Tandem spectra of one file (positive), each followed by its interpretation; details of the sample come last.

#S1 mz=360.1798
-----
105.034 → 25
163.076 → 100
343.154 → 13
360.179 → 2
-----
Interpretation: Tentatively Di(propylene glycol) dibenzoate, CC(COCC(C)OC(=O)c1ccccc1)OC(=O)c1ccccc1 or a related isomer (C20H22O5, [M+NH4]+). tR 58 s.
Assigned peaks: 105.034: C7H5O+; 163.076: C10H11O2+ (loss of C10H15NO3); 343.154: C20H23O5+ (loss of NH3); 360.179: C20H26NO5+ precursor
Chance of each structure for C20H22O5 [M+NH4]+: Di(propylene glycol) dibenzoate, CC(COCC(C)OC(=O)c1ccccc1)OC(=O)c1ccccc1 (0.40); 3-(3-benzoyloxypropoxy)propyl benzoate, O=C(OCCCOCCCOC(=O)c1ccccc1)c1ccccc1 (0.08); 2-(2-benzoyloxypropoxy)propyl benzoate, CC(COC(=O)c1ccccc1)OCC(C)OC(=O)c1ccccc1 (0.04); 2-(1-benzoyloxypropan-2-yloxy)propyl benzoate, CC(COC(=O)c1ccccc1)OC(C)COC(=O)c1ccccc1 (0.03); not listed (0.45)

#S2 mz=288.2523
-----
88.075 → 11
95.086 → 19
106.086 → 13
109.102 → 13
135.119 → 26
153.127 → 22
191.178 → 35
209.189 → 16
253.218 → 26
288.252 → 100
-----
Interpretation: Ion formula C16H34NO3+; adduct and structure open. tR 56 s.

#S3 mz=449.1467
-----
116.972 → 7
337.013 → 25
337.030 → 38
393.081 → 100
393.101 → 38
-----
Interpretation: Tentative composition C19H31O8P2+. This scan alone may not settle the call. tR 60 s.

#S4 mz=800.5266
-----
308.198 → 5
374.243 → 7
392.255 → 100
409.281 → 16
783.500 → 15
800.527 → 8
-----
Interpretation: Tentative composition C42H70N7O8+. Another ion of the same compound would help confirm this. tR 49 s.
Assigned peaks: 783.500: C42H67N6O8+ (loss of NH3); 800.527: C42H70N7O8+ precursor

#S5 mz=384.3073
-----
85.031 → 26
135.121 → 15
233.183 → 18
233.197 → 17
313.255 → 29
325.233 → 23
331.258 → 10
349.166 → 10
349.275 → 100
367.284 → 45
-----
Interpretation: Mass differences fit NH3 to 367.284. Candidate ion formulas, none certain: C22H42NO4+ 0.35. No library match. tR 61 s.

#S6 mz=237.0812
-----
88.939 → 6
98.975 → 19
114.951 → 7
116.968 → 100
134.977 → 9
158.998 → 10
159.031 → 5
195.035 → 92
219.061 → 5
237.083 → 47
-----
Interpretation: Reads as calcium adduct ion (CaC8H21O3S+). tR 58 s.

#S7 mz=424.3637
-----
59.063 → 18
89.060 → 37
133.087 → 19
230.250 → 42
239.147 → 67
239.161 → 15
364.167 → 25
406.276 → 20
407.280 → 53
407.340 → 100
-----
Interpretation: Tentative composition C22H50NO6+. This scan alone may not settle the call. tR 61 s.

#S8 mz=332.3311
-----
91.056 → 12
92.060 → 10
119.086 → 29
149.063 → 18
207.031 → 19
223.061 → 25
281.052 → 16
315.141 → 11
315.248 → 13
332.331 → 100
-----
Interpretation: Ion formula C23H42N+; adduct and structure open. This scan alone may not settle the call. tR 60 s.

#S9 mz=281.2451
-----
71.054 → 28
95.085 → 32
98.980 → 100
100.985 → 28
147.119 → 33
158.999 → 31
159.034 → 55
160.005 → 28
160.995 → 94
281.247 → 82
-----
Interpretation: Tentative composition C18H33O2+. This scan alone may not settle the call. Some main peaks are unassigned, so the spectrum may be mixed. tR 58 s.

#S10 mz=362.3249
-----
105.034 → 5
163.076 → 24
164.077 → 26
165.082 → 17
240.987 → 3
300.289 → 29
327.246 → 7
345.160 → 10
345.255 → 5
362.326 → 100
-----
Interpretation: [M+H]+ of C20H43NO4; probably CCCCCCCCCCCCN(CCOCCO)CCOCCO or a near isomer. tR 61 s.

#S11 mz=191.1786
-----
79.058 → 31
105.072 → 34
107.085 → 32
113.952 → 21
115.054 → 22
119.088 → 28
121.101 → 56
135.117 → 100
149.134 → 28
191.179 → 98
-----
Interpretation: Ion formula C14H23+; adduct and structure open. This scan alone may not settle the call. tR 53 s.

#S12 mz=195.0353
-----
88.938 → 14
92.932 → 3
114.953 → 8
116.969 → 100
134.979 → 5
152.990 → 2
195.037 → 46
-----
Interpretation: Likely inorganic or metal-containing ion. tR 55 s.

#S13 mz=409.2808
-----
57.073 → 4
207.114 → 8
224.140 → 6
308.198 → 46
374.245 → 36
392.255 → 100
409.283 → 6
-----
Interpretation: Tentative composition C21H37N4O4+. tR 46 s.
Assigned peaks: 207.114: C11H15N2O2+; 224.140: C11H18N3O2+ (loss of C10H19NO2); 308.198: C16H26N3O3+ (loss of C5H11NO); 374.245: C21H32N3O3+ (loss of H2O + NH3); 392.255: C21H34N3O4+ (loss of NH3); 409.283: C21H37N4O4+ precursor
Chance of each structure for C21H33N3O4 [M+NH4]+: CC(C)(C)C(=O)Nc1cc(NC(=O)C(C)(C)C)c(O)c(NC(=O)C(C)(C)C)c1 (in silico) (0.17); not listed (0.83)

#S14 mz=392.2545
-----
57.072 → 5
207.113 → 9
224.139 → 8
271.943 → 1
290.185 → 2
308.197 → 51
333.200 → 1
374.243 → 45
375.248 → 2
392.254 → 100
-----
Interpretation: Likely formula C21H33N3O4 ([M+H]+, ion C21H34N3O4+). tR 51 s.
Assigned peaks: 207.113: C11H15N2O2+ (loss of C10H19NO2); 224.139: C11H18N3O2+ (loss of C10H16O2); 290.185: C16H24N3O2+ (loss of C5H10O2); 308.197: C16H26N3O3+ (loss of C5H8O); 374.243: C21H32N3O3+ (loss of H2O); 392.254: C21H34N3O4+ precursor
Chance of each structure for C21H33N3O4 [M+H]+: CC(C)(C)C(=O)Nc1cc(NC(=O)C(C)(C)C)c(O)c(NC(=O)C(C)(C)C)c1 (in silico) (0.19); not listed (0.81)

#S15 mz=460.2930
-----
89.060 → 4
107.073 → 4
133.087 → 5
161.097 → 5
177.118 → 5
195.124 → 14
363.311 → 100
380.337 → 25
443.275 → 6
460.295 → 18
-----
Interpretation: Tentatively CCCCCCCCCCCCOCCOCCOCCOCCOS(=O)(=O)O or a related isomer (C20H42O8S, [M+NH4]+). Likely class: Organic sulfuric acids and derivatives. tR 61 s.
Assigned peaks: 89.060: C4H9O2+; 161.097: C11H13O+; 195.124: C11H17NO2+•; 363.311: C20H43O5+ (loss of H3NO3S); 460.295: C20H46NO8S+ precursor
Chance of each structure for C20H42O8S [M+NH4]+: CCCCCCCCCCCCOCCOCCOCCOCCOS(=O)(=O)O (0.69); not listed (0.31)

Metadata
Sample origin: Mus musculus
Genotype: db/m control
Method: positive ion mode
Health: control
Material: Sciatic Nerve
Data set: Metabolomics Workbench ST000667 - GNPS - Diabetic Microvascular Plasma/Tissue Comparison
